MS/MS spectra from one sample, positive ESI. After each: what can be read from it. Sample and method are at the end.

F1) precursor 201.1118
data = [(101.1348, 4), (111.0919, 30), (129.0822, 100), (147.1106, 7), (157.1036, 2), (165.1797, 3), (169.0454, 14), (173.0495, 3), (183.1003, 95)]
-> Best ion formula, uncertain: C10H17O4+. This scan alone may not settle the call. Some main peaks are unassigned, so the spectrum may be mixed. RT 0.8 min.

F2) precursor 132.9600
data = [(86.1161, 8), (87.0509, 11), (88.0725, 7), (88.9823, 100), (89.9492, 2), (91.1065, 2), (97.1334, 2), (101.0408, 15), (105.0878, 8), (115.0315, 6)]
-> Reads as inorganic or metal-containing ion. This scan alone may not settle the call. RT 0.8 min.

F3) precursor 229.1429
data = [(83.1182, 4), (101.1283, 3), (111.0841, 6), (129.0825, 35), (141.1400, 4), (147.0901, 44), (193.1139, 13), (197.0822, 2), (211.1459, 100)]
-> Best ion formula, uncertain: C12H21O4+. This scan alone may not settle the call. Some main peaks are unassigned, so the spectrum may be mixed. RT 0.8 min.

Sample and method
Sample origin: Homo sapiens
Acquired on: LTQ Orbitrap Velos (Thermo Scientific)
This injection: material: maternal plasma
Data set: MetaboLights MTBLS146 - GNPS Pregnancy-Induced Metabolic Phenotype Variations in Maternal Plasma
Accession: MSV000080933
